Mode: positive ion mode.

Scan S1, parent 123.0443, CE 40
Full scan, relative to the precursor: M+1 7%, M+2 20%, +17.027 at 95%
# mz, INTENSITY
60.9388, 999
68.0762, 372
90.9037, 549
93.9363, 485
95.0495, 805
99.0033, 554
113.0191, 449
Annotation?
The ion is C7H7O2+. May be an in-source fragment. Some main peaks are unassigned, so the spectrum may be mixed. It comes off at 252 s.

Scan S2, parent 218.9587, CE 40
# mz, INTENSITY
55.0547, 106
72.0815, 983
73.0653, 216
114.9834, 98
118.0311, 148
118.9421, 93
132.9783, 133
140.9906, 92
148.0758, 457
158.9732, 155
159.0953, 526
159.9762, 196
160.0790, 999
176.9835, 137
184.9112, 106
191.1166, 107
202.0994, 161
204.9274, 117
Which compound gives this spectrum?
Unassigned. The spectrum may be mixed. It comes off at 242 s.

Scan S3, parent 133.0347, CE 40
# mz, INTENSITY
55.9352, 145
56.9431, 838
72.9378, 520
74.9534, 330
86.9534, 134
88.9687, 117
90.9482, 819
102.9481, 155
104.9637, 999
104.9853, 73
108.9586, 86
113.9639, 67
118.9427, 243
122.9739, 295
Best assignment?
Reads as inorganic or metal-containing ion. The spectrum may be mixed. It comes off at 246 s.

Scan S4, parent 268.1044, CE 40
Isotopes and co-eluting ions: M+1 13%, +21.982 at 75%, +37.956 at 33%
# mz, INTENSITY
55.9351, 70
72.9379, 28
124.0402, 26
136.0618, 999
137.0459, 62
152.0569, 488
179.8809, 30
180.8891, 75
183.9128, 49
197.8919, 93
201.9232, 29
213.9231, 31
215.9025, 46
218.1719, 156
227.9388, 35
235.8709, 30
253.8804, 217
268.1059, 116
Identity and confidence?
Tentatively Adenosine, Nc1ncnc2c1ncn2C1OC(CO)C(O)C1O or a related isomer (C10H13N5O4, [M+H]+). Likely class: Purine nucleosides. It comes off at 253 s.
Possible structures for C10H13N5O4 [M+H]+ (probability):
- Adenosine, Nc1ncnc2c1ncn2C1OC(CO)C(O)C1O (0.35)
- 2-(6-aminopurin-9-yl)oxane-3,4,5-triol, Nc1ncnc2c1ncn2C1OCC(O)C(O)C1O (0.03)
- other (0.62)
Assigned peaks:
- m/z 268.1059 C10H14N5O4+ precursor
- m/z 152.0569 C5H6N5O+
- m/z 137.0459 C5H5N4O+
- m/z 136.0618 C5H6N5+

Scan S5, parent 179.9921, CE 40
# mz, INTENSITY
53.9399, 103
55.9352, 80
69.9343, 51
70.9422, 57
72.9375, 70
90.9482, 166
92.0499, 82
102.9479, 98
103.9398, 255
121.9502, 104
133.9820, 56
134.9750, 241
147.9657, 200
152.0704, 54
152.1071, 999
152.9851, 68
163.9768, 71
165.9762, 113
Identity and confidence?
Reads as inorganic or metal-containing ion. The spectrum may be mixed. It comes off at 243 s.

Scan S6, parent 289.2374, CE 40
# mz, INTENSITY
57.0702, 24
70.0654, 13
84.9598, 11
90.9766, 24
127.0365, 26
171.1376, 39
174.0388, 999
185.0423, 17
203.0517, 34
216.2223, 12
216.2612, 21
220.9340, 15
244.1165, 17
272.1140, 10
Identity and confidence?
Likely formula C16H32O4 ([M+H]+, ion C16H33O4+). Some main peaks are unassigned, so the spectrum may be mixed. The spectrum may be mixed. It comes off at 272 s.

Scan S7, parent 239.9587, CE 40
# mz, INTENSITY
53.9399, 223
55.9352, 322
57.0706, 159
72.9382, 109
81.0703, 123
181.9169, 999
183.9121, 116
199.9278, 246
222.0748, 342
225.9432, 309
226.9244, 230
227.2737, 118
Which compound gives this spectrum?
Reads as inorganic or metal-containing ion. The spectrum may be mixed. It comes off at 273 s.

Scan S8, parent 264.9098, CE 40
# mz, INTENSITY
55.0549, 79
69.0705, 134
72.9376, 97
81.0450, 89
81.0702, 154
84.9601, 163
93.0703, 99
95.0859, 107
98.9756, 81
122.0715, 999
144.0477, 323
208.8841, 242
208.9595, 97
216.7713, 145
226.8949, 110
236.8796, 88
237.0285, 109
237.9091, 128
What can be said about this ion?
Low-mass fragments fit 55.0549 C4H7+. The spectrum may be mixed. It comes off at 266 s.

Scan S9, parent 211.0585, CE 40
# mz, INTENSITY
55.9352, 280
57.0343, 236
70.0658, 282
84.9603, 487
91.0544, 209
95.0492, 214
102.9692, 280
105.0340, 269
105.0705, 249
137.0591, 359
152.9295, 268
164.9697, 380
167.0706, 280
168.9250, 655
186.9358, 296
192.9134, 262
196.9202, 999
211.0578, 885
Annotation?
Neutral losses: C2H2O3 to 137.0591. Low-mass fragments fit 95.0492 C6H7O+, 91.0544 C7H7+, 57.0343 C3H5O+. Often a marker: 91.0544 (benzyl or tropylium); isomers are possible. The spectrum may be mixed. It comes off at 270 s.

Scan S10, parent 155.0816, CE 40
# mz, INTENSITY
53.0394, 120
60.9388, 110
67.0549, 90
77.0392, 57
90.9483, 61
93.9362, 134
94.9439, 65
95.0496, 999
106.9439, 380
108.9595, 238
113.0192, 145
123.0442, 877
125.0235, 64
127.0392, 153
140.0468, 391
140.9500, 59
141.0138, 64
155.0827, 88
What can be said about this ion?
Best ion formula, uncertain: C7H11N2O2+. The spectrum may be mixed. It comes off at 255 s.

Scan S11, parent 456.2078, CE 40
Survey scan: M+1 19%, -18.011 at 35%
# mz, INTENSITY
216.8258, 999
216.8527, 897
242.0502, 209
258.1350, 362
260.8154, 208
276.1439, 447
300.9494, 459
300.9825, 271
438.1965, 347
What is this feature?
Best ion formula, uncertain: C18H34NO12+. The call may need more than this one scan. Some main peaks are unassigned, so the spectrum may be mixed. It comes off at 268 s.

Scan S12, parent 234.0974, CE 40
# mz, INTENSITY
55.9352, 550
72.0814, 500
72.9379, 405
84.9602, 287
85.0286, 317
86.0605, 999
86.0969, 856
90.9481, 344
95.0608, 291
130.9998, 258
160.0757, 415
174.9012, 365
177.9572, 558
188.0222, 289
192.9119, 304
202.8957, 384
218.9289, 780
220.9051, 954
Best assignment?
Best ion formula, uncertain: C9H16NO6+. The call may need more than this one scan. Some main peaks are unassigned, so the spectrum may be mixed. The spectrum may be mixed. It comes off at 268 s.

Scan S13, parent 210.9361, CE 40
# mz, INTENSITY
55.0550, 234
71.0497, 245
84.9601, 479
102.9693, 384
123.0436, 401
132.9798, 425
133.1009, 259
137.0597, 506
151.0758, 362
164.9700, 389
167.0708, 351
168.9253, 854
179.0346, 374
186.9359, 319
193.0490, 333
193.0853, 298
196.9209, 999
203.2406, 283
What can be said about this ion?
Neutral losses: C2H2O to 168.9253. The spectrum may be mixed. It comes off at 271 s.

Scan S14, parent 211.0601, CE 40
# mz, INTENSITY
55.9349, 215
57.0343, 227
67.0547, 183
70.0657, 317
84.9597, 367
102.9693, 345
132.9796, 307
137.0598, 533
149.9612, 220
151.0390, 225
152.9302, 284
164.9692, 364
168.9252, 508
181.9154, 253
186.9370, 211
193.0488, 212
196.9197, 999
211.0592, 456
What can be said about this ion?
Neutral losses: C2H2O3 to 137.0598. Low-mass fragments fit 67.0547 C5H7+, 57.0343 C3H5O+. The spectrum may be mixed. It comes off at 242 s.

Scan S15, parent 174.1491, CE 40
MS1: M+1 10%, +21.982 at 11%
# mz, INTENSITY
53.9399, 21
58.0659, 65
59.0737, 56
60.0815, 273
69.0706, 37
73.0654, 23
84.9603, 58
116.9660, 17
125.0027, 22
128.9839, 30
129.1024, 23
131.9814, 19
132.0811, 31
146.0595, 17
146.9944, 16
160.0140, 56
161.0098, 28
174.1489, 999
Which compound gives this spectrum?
Likely formula C9H19NO2 ([M+H]+, ion C9H20NO2+). It comes off at 245 s.
Assigned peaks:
- m/z 174.1489 C9H20NO2+ precursor
- m/z 73.0654 C4H9O+
- m/z 69.0706 C5H9+
- m/z 60.0815 C3H10N+
- m/z 58.0659 C3H8N+

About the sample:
Organism: Triticum aestivum
Acquired on: Thermo Q Exactive HF-X Orbitrap
This injection: material: grain; method: positive polarity, C18; extract: 80% methanol; strain: Zhoumai 22; sample source: wheat grains; cultivar: ZM22
Study: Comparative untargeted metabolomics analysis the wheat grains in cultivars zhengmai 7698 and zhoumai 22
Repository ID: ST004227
